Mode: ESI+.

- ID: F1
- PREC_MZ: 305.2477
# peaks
175.1480   185 C13H19+
177.1678   55
178.1658   65
186.1171   57
189.1641   179 C14H21+
190.1651   59
191.1379   66
195.1378   85 C12H19O2+
201.1618   76
202.1660   61
203.1446   102
203.1793   284 C15H23+
204.1847   166
206.1046   69
213.1626   116
222.0596   57
227.1714   55
229.0660   82
235.1712   78
243.1730   57 C17H23O+ loss of C3H10O
257.2457   66
259.2411   999 C19H31+ loss of CH2O2
260.2404   93
262.1301   52
269.2279   204
288.1532   79
303.0466   79
303.2139   55
$$$$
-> C20H33O2+; most likely C20H32O2 as [M+H]+. No structure assigned. Estimated probability 0.80. RT 8.1 min.
Possible structures for C20H32O2 [M+H]+ (probability): 8(14)-Abietenic acid, CC(C)C1C=C2CCC3C(C)(C(=O)O)CCCC3(C)C2CC1 7%; 8-Abietenic acid, CC(C)C1CCC2=C(CCC3C(C)(C(=O)O)CCCC23C)C1 3%; not listed 90%

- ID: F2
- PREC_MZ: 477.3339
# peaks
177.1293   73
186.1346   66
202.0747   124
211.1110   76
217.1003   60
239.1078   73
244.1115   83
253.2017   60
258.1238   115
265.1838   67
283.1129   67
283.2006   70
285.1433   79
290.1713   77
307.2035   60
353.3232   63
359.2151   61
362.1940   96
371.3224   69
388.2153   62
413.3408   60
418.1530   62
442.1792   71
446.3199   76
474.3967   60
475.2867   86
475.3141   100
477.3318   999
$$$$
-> The ion is C30H46NaO3+. This ion alone may not settle the call. RT 7.6 min.

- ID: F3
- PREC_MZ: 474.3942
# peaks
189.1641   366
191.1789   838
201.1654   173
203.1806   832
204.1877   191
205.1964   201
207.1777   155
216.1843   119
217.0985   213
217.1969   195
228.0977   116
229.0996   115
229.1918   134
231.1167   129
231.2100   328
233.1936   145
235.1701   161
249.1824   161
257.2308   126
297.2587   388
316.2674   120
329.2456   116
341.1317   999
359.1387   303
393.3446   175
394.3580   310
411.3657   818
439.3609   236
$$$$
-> The ion is C30H52NO3+. RT 7.9 min.

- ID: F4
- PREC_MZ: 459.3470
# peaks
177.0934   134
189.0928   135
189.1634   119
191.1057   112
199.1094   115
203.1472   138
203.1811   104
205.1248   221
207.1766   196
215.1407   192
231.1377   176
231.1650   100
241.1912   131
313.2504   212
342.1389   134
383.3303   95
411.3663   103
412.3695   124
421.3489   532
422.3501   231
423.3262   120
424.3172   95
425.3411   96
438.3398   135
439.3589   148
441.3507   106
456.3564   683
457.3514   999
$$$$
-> Best ion formula, uncertain: C29H47O4+. Much of the strong signal is not assigned to this ion. RT 8.1 min.

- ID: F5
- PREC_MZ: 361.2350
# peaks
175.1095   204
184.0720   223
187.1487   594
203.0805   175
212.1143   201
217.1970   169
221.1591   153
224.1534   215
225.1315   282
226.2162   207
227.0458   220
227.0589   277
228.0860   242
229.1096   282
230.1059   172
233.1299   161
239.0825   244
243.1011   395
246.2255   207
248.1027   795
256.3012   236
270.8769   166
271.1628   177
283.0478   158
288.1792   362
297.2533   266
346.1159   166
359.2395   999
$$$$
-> Best ion formula, uncertain: C20H34NaO4+. Much of the strong signal is not assigned to this ion. RT 7.5 min.

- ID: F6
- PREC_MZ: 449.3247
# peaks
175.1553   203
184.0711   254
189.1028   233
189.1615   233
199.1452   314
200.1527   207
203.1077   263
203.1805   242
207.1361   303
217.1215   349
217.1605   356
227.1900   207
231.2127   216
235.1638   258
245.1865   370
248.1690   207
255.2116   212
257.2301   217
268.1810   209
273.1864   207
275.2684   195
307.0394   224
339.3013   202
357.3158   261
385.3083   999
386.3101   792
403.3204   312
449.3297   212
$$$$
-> Best ion formula, uncertain: C27H45O5+. Much of the strong signal is not assigned to this ion. RT 7.4 min.

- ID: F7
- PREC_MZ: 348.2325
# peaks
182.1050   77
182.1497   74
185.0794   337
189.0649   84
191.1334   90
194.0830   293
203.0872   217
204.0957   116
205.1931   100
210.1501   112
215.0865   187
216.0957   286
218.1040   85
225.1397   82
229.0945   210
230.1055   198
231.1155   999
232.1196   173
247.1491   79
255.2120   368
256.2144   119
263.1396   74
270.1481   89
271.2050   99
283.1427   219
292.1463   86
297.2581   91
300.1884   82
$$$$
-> Best ion formula, uncertain: C24H30NO+. Much of the strong signal is not assigned to this ion. RT 7.7 min.

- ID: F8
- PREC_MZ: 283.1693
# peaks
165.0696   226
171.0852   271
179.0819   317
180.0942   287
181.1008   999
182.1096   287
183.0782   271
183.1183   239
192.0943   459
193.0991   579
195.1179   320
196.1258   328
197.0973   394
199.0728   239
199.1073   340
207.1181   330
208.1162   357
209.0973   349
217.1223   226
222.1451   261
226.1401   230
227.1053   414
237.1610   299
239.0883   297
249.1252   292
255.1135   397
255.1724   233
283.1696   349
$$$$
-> Best ion formula, uncertain: C19H23O2+. RT 7.3 min.

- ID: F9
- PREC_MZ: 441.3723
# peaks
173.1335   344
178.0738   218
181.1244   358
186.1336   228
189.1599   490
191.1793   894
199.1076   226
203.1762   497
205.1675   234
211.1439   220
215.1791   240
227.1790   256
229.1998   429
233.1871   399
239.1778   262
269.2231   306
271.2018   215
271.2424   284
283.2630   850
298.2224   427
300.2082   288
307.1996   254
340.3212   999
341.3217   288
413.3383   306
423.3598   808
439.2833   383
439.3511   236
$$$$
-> The ion is C30H49O2+. Much of the strong signal is not assigned to this ion. RT 7.5 min.

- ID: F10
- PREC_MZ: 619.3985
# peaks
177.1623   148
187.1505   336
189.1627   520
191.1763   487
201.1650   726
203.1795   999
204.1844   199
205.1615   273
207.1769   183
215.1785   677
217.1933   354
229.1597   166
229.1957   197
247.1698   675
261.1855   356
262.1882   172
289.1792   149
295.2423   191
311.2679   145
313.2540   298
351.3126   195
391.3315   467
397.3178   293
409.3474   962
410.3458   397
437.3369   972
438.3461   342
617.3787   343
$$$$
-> Best ion formula, uncertain: C39H55O6+. A better scan would help confirm this. RT 7.6 min.

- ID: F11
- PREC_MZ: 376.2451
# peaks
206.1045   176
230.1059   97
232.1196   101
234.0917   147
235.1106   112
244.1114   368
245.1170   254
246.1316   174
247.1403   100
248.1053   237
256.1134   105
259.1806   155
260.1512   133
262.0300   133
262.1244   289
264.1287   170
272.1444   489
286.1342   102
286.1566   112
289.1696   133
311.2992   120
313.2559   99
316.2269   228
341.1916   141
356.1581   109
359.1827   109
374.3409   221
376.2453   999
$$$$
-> Best ion formula, uncertain: C20H35NNaO4+. A better scan would help confirm this. Much of the strong signal is not assigned to this ion. RT 7.5 min.

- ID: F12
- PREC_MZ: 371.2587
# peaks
169.0056   68
178.1658   68
181.0854   61 C10H13O3+
185.1368   71
189.1289   92
203.0686   96
204.0770   56
205.0634   61
207.1255   59
213.1269   167 C15H17O+
215.1072   950 C14H15O2+
216.1150   236 C14H16O2+•
217.1214   537 C14H17O2+
221.2275   72
225.2243   60
235.1139   68
241.1221   143 C16H17O2+
259.1309   417
259.1968   59
260.1395   114 C16H20O3+•
269.1860   574
270.1981   215 C19H26O+•
297.1805   104
315.1959   999 C20H27O3+ loss of C4H8
316.1974   278
317.1978   55
369.2929   242
369.4382   75
$$$$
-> Best ion formula, uncertain: C24H35O3+. Estimated probability 0.57. RT 8.2 min.

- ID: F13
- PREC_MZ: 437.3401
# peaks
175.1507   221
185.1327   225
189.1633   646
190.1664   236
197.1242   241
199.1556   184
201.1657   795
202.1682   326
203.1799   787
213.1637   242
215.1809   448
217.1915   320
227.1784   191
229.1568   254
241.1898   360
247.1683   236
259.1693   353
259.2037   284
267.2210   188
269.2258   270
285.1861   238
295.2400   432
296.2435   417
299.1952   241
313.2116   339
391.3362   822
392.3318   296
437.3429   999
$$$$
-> The ion is C30H45O2+. RT 7.6 min.

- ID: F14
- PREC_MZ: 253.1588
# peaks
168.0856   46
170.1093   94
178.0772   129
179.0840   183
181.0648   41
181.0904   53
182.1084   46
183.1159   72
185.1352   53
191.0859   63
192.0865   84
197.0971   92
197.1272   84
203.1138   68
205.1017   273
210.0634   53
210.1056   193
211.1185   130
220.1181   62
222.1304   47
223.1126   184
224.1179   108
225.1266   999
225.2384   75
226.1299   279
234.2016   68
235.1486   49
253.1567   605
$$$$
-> Mass differences fit C2H4 to 225.1266. Formula candidates: C18H21O+, score 0.92. If C18H21O+: main product ions: 235.1486 C18H19+, 225.1266 C16H17O+, 223.1126 C16H15O+, 205.1017 C16H13+, 191.0859 C15H11+, 183.1159 C14H15+, 181.0648 C13H9O+. RT 7.7 min.

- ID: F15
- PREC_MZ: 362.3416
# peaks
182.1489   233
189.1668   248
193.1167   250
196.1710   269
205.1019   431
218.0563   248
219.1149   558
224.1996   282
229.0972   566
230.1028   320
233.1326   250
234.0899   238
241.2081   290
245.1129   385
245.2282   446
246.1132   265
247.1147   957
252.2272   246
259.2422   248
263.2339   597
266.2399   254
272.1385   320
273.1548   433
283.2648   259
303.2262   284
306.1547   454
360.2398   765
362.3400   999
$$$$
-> Best ion formula, uncertain: C24H44NO+. Much of the strong signal is not assigned to this ion. RT 7.7 min.

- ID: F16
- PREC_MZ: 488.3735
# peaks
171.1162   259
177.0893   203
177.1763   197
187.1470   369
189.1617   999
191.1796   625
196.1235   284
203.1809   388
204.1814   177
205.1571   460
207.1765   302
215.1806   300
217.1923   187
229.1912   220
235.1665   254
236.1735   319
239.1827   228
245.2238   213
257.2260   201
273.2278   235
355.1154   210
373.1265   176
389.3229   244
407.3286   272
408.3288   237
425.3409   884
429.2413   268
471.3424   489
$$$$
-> The ion is C30H50NO4+. RT 7.4 min.

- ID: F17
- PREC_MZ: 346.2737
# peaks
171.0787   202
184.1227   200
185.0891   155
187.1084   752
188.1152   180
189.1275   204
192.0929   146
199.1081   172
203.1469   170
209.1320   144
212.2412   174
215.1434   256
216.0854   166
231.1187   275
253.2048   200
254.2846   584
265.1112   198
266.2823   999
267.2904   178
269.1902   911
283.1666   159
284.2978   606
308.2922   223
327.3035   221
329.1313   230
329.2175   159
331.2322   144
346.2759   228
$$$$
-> Best ion formula, uncertain: C22H36NO2+. Much of the strong signal is not assigned to this ion. RT 7.3 min.

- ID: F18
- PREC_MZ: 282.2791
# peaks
179.0826   24
180.0914   23
183.0785   27
183.1197   53
185.0963   23
191.1026   103
194.1005   26
194.1212   27
197.1283   23
200.2006   999 C12H26NO+ loss of C6H10
200.2455   21
201.2044   168
202.2135   54
212.1489   27
213.1363   26
221.1298   24
225.1337   25
234.1380   26
235.1437   24
239.0991   26
255.2086   33
265.1159   28
267.1460   45
268.1386   43
280.2139   27
$$$$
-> The ion is C18H36NO+. A better scan would help confirm this. Estimated probability 0.97. RT 7.8 min.

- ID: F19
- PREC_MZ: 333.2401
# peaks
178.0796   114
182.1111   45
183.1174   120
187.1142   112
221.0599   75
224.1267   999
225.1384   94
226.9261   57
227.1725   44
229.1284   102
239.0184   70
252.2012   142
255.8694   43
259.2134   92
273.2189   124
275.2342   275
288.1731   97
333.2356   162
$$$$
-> Best ion formula, uncertain: C19H34NaO3+. This ion alone may not settle the call. Much of the strong signal is not assigned to this ion. RT 8.1 min.

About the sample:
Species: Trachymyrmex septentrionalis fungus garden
Instrument: maXis
Sample metadata: method: C18 reversed phase, ESI, maXis Q-TOF; material: fungus garden; extract: dichloromethane/methanol
Dataset: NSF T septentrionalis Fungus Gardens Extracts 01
